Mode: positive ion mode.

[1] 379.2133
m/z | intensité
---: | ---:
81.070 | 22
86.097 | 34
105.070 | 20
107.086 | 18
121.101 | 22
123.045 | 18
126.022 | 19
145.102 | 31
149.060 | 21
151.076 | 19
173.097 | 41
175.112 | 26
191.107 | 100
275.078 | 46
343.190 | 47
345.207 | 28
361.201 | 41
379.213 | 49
Low-mass fragments fit 145.102 C11H13+, 123.045 C7H7O2+, 121.101 C9H13+, 107.086 C8H11+, 105.070 C8H9+, 86.097 C5H12N+, 81.070 C6H9+. Formula: undetermined. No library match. Eluted at 3.0 min.

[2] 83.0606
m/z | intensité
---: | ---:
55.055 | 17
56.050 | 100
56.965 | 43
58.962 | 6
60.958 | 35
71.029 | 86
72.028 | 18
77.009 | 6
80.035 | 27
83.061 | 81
The ion is C4H7N2+. This scan alone may not settle the call. Eluted at 3.0 min.

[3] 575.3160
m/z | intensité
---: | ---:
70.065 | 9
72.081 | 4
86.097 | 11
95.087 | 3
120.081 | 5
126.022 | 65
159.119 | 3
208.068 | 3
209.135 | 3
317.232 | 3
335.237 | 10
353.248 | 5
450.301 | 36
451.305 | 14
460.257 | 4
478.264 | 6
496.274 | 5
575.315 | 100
Low-mass fragments fit 120.081 C8H10N+, 86.097 C5H12N+, 72.081 C4H10N+, 70.065 C4H8N+. Formula: undetermined. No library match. Eluted at 3.1 min.

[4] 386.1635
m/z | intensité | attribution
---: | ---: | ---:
126.022 | 10 | C2H8NO3S+
165.091 | 100 | C10H13O2+
166.095 | 12 | 
234.079 | 11 | C9H16NO4S+
261.148 | 10 | C16H21O3+
[M+H]+ of C18H27NO6S; best candidate, uncertain: alpha-CEHC taurine, Cc1c(C)c2c(c(C)c1O)CCC(C)(CCC(=O)NCCS(=O)(=O)O)O2. Estimated probability 0.68. Eluted at 3.0 min.
Ranked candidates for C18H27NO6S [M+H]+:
- 0.68 alpha-CEHC taurine, Cc1c(C)c2c(c(C)c1O)CCC(C)(CCC(=O)NCCS(=O)(=O)O)O2
- 0.32 other

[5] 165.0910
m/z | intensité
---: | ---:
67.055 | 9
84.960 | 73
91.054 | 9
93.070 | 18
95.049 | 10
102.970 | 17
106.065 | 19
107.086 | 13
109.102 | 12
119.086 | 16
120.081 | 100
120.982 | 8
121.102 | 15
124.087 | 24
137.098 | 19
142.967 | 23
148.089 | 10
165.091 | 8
Losses from the precursor: CO2 to 121.102, CH2O2 to 119.086. Low-mass fragments fit 121.102 C9H13+, 120.081 C8H10N+, 119.086 C9H11+, 109.102 C8H13+, 107.086 C8H11+, 106.065 C7H8N+, 93.070 C7H9+, 91.054 C7H7+, 67.055 C5H7+. Formula: undetermined. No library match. Eluted at 3.0 min.

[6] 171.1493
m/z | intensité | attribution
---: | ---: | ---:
55.055 | 10 | C4H7+
67.055 | 5 | C5H7+
72.045 | 61 | C3H6NO+
83.086 | 19 | C6H11+
89.071 | 89 | C3H9N2O+
93.071 | 4 | C7H9+
107.087 | 6 | 
109.102 | 5 | 
111.082 | 4 | 
122.020 | 14 | 
125.097 | 4 | 
130.968 | 6 | 
132.005 | 5 | 
148.977 | 17 | 
150.014 | 25 | 
171.149 | 100 | precursor
[M+H]+ of C9H18N2O; best candidate, uncertain: 3-Cyclohexyl-1,1-dimethylurea, CN(C)C(=O)NC1CCCCC1. Estimated probability 0.62. Eluted at 3.1 min.
Ranked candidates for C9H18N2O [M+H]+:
- 0.62 3-Cyclohexyl-1,1-dimethylurea, CN(C)C(=O)NC1CCCCC1
- 0.38 other

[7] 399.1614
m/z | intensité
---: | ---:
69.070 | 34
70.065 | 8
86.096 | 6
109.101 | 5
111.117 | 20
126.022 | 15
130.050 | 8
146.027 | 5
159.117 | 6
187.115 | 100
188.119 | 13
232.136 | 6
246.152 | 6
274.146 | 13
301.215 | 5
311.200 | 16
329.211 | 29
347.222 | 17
Low-mass fragments fit 159.117 C12H15+, 130.050 C5H8NO3+, 111.117 C8H15+, 109.101 C8H13+, 86.096 C5H12N+, 70.065 C4H8N+, 69.070 C5H9+. Formula: undetermined. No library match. Eluted at 3.0 min.

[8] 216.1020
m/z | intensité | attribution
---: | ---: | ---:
72.082 | 10 | 
91.054 | 62 | C7H7+
112.041 | 7 | 
117.071 | 8 | 
121.103 | 4 | 
129.072 | 7 | 
143.087 | 8 | 
144.082 | 10 | 
155.074 | 12 | C11H9N+•
156.081 | 19 | C11H10N+
170.098 | 6 | 
171.119 | 7 | 
172.078 | 8 | 
173.086 | 17 | 
174.091 | 19 | C11H12NO+
198.092 | 14 | C13H12NO+
198.152 | 7 | 
216.102 | 100 | precursor
The ion is C13H14NO2+. This scan alone may not settle the call. Estimated probability 0.97. Eluted at 3.1 min.

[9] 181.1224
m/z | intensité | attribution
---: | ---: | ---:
55.018 | 20 | C3H3O+
67.055 | 24 | C5H7+
72.081 | 83 | 
79.054 | 22 | C6H7+
81.070 | 20 | C6H9+
83.049 | 32 | C5H7O+
93.070 | 36 | C7H9+
107.086 | 25 | C8H11+
111.081 | 60 | C7H11O+
113.964 | 100 | 
121.101 | 60 | C9H13+
131.975 | 52 | 
135.117 | 29 | C10H15+
136.076 | 32 | 
159.971 | 24 | 
163.112 | 30 | C11H15O+
164.070 | 19 | 
181.125 | 36 | 
The ion is C11H17O2+. Estimated probability 1.00. Eluted at 3.1 min.

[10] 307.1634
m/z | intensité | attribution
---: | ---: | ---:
81.070 | 27 | C6H9+
93.070 | 22 | C7H9+
95.086 | 28 | C7H11+
97.066 | 28 | C6H9O+
99.081 | 21 | C6H11O+
107.086 | 25 | C8H11+
122.060 | 40 | C7H8NO+
138.092 | 43 | C8H12NO+
140.107 | 21 | C8H14NO+
150.055 | 63 | C8H8NO2+
164.071 | 32 | C9H10NO2+
216.102 | 100 | C13H14NO2+
230.117 | 21 | C14H16NO2+
244.137 | 24 | 
272.128 | 52 | C16H18NO3+
289.154 | 87 | C16H21N2O3+
290.143 | 22 | 
291.195 | 25 | 
Best ion formula, uncertain: C16H23N2O4+. This scan alone may not settle the call. Estimated probability 0.81. Eluted at 3.0 min.

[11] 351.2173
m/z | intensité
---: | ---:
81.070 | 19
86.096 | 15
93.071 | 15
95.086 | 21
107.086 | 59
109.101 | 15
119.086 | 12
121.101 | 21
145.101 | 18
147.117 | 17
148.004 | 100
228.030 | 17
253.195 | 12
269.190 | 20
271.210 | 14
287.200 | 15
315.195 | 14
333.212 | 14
Losses from the precursor: 2 H2O to 315.195. Low-mass fragments fit 147.117 C11H15+, 145.101 C11H13+, 121.101 C9H13+, 119.086 C9H11+, 109.101 C8H13+, 107.086 C8H11+, 95.086 C7H11+, 93.071 C7H9+, 86.096 C5H12N+, 81.070 C6H9+. Formula: undetermined. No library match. Eluted at 3.0 min.

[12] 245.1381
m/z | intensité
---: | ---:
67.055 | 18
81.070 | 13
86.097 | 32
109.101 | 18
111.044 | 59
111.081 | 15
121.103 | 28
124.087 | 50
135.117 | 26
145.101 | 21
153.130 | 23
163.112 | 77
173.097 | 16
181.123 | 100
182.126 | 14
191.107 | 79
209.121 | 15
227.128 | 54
Losses from the precursor: H2O to 227.128, 3 H2O to 191.107, CH2O2 + H2O to 181.123. Low-mass fragments fit 145.101 C11H13+, 135.117 C10H15+, 111.081 C7H11O+, 109.101 C8H13+, 86.097 C5H12N+, 81.070 C6H9+, 67.055 C5H7+. Formula: undetermined. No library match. Eluted at 3.1 min.

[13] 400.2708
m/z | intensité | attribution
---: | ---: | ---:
69.070 | 43 | C5H9+
70.065 | 33 | 
86.097 | 34 | 
126.022 | 52 | 
145.101 | 18 | C11H13+
159.119 | 23 | 
161.133 | 16 | C12H17+
187.115 | 79 | 
188.119 | 38 | 
231.138 | 25 | 
259.133 | 67 | 
311.200 | 57 | C21H27O2+
329.211 | 100 | C21H29O3+
330.215 | 30 | 
347.222 | 56 | C21H31O4+
348.225 | 18 | 
384.148 | 27 | 
400.271 | 25 | precursor
Best ion formula, uncertain: C21H38NO6+. This scan alone may not settle the call. Estimated probability 0.88. Eluted at 3.0 min.

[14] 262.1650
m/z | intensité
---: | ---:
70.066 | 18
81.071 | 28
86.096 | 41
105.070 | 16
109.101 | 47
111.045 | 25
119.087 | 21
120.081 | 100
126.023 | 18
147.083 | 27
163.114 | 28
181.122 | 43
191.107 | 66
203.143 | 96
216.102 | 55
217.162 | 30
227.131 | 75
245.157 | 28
The ion is C12H24NO5+. This scan alone may not settle the call. Eluted at 3.1 min.

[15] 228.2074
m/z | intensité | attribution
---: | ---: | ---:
69.071 | 10 | C5H9+
70.065 | 18 | C4H8N+
72.081 | 40 | C4H10N+
81.070 | 27 | C6H9+
86.097 | 14 | C5H12N+
91.054 | 13 | C7H7+
105.070 | 17 | C8H9+
116.071 | 18 | 
119.086 | 16 | C9H11+
121.101 | 13 | C9H13+
123.117 | 20 | C9H15+
147.117 | 100 | 
156.138 | 22 | C9H18NO+
157.101 | 15 | 
165.127 | 47 | 
175.112 | 21 | 
183.150 | 22 | C10H19N2O+
193.126 | 12 | 
Best ion formula, uncertain: C12H26N3O+. The call may need more than this one scan. Estimated probability 0.80. Eluted at 3.0 min.

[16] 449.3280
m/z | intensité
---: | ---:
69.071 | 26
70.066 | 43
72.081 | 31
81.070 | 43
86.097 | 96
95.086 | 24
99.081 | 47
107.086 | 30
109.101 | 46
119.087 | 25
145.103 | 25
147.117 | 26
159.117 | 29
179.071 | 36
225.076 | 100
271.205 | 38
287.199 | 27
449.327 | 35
Low-mass fragments fit 159.117 C12H15+, 147.117 C11H15+, 109.101 C8H13+, 107.086 C8H11+, 95.086 C7H11+, 86.097 C5H12N+, 81.070 C6H9+, 72.081 C4H10N+, 70.066 C4H8N+, 69.071 C5H9+. Formula: undetermined. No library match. Eluted at 3.1 min.

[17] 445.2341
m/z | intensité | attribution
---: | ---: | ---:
70.065 | 8 | C4H8N+
72.081 | 75 | C4H10N+
84.045 | 5 | C4H6NO+
84.082 | 5 | C5H10N+
86.097 | 31 | C5H12N+
120.081 | 24 | C8H10N+
126.022 | 6 | 
129.104 | 6 | 
132.102 | 9 | C6H14NO2+
137.060 | 48 | C8H9O2+
174.094 | 5 | 
179.070 | 15 | C10H11O3+
249.161 | 6 | C14H21N2O2+
250.144 | 100 | C14H20NO3+
251.147 | 20 | 
267.170 | 74 | C14H23N2O3+
268.173 | 16 | 
445.234 | 23 | precursor
[M+H]+ of C24H32N2O6; best candidate, uncertain: JBIR-94, COc1cc(CCC(=O)NCCCCNC(=O)CCc2ccc(O)c(OC)c2)ccc1O. Likely class: Phenols. Estimated probability 0.61. Eluted at 2.9 min.
Ranked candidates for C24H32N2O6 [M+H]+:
- 0.61 JBIR-94, COc1cc(CCC(=O)NCCCCNC(=O)CCc2ccc(O)c(OC)c2)ccc1O
- 0.03 COc1ccc(CCC(=O)NCCCCNC(=O)CCc2ccc(OC)c(O)c2)cc1O (in silico)
- 0.36 other

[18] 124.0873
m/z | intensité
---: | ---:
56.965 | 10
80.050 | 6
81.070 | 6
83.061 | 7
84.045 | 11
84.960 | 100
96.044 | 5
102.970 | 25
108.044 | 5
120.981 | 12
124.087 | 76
Best ion formula, uncertain: C6H10N3+. Eluted at 3.0 min.

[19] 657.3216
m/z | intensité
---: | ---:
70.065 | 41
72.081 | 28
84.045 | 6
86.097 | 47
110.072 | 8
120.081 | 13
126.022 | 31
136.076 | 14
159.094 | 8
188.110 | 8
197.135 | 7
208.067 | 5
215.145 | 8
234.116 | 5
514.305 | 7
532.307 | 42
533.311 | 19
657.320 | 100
Low-mass fragments fit 120.081 C8H10N+, 86.097 C5H12N+, 84.045 C4H6NO+, 72.081 C4H10N+, 70.065 C4H8N+. Formula: undetermined. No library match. Eluted at 3.0 min.

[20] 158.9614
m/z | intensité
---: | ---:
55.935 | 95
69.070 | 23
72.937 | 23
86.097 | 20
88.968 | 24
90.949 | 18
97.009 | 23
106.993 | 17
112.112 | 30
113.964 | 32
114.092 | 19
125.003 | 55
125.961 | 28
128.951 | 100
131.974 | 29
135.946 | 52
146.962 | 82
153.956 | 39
Likely inorganic or metal-containing ion. Estimated probability 0.80. Eluted at 3.1 min.

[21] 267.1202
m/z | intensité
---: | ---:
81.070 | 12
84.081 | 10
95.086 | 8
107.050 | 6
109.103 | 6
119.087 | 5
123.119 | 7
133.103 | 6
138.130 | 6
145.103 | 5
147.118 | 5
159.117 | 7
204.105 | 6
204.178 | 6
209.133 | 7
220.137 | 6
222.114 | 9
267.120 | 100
Low-mass fragments fit 95.086 C7H11+, 84.081 C5H10N+, 81.070 C6H9+. Formula: undetermined. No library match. Eluted at 3.1 min.

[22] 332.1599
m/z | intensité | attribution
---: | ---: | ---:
81.070 | 3 | C6H9+
95.086 | 4 | C7H11+
107.086 | 5 | C8H11+
109.101 | 4 | C8H13+
121.101 | 3 | C9H13+
133.102 | 4 | C10H13+
191.144 | 6 | C13H19O+
209.157 | 5 | 
215.180 | 3 | 
251.179 | 5 | 
255.113 | 4 | C15H15N2O2+
269.190 | 6 | 
287.205 | 3 | 
288.171 | 3 | C16H22N3O2+
297.185 | 5 | 
314.149 | 9 | C17H20N3O3+
315.200 | 6 | 
332.160 | 100 | precursor
Ion C17H22N3O4+, likely [M+H]+ of C17H21N3O4; structure open. This scan alone may not settle the call. Estimated probability 0.77. Eluted at 3.0 min.
Ranked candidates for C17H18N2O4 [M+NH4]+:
- 0.15 DMCM, CCc1c(C(=O)OC)ncc2[nH]c3cc(OC)c(OC)cc3c12
- 0.85 other

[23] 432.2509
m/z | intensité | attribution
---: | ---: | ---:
70.066 | 12 | C4H8N+
81.070 | 13 | C6H9+
86.097 | 47 | C5H12N+
99.081 | 12 | C6H11O+
166.086 | 20 | C9H12NO2+
180.102 | 10 | C10H14NO2+
193.098 | 49 | C10H13N2O2+
205.097 | 12 | C11H13N2O2+
255.211 | 12 | C19H27+
263.175 | 34 | C15H23N2O2+
264.179 | 9 | 
289.154 | 10 | C16H21N2O3+
301.153 | 12 | C17H21N2O3+
307.164 | 20 | C16H23N2O4+
308.172 | 100 | C16H24N2O4+•
309.176 | 22 | 
319.166 | 21 | C17H23N2O4+
432.250 | 79 | precursor
Best ion formula, uncertain: C23H34N3O5+. Another ion of the same compound would help confirm this. Estimated probability 0.63. Eluted at 3.0 min.

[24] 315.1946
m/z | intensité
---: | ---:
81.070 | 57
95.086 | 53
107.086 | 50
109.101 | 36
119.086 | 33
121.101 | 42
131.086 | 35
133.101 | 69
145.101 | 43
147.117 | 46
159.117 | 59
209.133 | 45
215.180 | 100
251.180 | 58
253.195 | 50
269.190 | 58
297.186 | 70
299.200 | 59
Losses from the precursor: H2O to 297.186, CH2O2 to 269.190, CH2O2 + H2O to 251.180. Low-mass fragments fit 159.117 C12H15+, 147.117 C11H15+, 145.101 C11H13+, 133.101 C10H13+, 131.086 C10H11+, 121.101 C9H13+, 119.086 C9H11+, 109.101 C8H13+, 107.086 C8H11+, 95.086 C7H11+, 81.070 C6H9+. Formula: undetermined. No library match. Eluted at 3.0 min.

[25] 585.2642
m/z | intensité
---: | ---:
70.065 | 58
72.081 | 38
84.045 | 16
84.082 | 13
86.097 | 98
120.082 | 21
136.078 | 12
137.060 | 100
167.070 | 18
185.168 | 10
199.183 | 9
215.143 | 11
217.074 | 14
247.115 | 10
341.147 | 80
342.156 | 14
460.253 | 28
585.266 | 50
Low-mass fragments fit 86.097 C5H12N+, 84.082 C5H10N+, 84.045 C4H6NO+, 72.081 C4H10N+, 70.065 C4H8N+. Formula: undetermined. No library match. Eluted at 3.0 min.

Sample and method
Species: Mus musculus
Acquired on: Q-Exactive
Preparation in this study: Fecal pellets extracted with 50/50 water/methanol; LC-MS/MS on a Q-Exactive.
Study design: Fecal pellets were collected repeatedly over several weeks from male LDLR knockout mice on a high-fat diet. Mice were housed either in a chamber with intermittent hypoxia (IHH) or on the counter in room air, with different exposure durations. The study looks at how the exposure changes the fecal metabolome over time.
Sample: time: collection 9; cage: 12; dose: 4 weeks; latitude and longitude as deposited: 32.84 N, 117.26 W; setting: On counter; extract: 50/50 water/methanol; medium: high-fat diet; material: feces; treatment: room air control; genotype: LDLR knockout
Study: Mouse Fecal Metabolites
